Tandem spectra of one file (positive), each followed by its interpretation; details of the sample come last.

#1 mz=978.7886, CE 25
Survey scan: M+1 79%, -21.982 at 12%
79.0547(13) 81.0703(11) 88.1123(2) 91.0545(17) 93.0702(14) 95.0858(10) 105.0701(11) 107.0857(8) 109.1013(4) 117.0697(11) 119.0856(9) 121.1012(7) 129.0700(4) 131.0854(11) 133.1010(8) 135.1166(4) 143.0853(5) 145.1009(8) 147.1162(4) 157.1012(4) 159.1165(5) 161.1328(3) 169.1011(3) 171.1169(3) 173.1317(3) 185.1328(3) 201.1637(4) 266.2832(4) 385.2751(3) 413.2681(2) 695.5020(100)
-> By mass alone: 159.1165 C12H15+, 145.1009 C11H13+, 133.1010 C10H13+, 131.0854 C10H11+, 121.1012 C9H13+, 119.0856 C9H11+, 117.0697 C9H9+, 107.0857 C8H11+, 105.0701 C8H9+, 95.0858 C7H11+, 93.0702 C7H9+, 91.0545 C7H7+, 81.0703 C6H9+, 79.0547 C6H7+. Often a marker: 91.0545 (benzyl or tropylium); isomers are possible. Retention 16.9 min.

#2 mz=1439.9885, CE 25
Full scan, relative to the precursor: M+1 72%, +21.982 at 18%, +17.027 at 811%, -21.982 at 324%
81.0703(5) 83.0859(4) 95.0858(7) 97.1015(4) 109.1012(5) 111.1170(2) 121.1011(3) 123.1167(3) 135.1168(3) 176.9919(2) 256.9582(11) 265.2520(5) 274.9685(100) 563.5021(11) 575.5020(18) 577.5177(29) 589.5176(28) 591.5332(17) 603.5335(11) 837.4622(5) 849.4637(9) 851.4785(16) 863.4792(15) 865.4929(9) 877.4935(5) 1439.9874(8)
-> By mass alone: 95.0858 C7H11+, 81.0703 C6H9+. Retention 16.9 min.

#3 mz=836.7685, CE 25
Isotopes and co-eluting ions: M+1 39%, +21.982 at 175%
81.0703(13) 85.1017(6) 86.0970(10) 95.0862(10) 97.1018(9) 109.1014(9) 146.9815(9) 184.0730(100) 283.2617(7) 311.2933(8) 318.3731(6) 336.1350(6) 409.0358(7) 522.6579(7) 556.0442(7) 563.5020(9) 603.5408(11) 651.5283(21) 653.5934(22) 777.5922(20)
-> By mass alone: 109.1014 C8H13+, 86.0970 C5H12N+, 85.1017 C6H13+, 81.0703 C6H9+. Retention 16.9 min.

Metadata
Organism: Homo sapiens
Instrument: ABI Sciex 6600 TripleTOF
Study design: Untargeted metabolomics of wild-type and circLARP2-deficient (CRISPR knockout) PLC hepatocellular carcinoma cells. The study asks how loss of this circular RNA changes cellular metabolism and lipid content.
Genotype: wild type
Strain: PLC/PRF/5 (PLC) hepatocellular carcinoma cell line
Material: Cultured cells
Run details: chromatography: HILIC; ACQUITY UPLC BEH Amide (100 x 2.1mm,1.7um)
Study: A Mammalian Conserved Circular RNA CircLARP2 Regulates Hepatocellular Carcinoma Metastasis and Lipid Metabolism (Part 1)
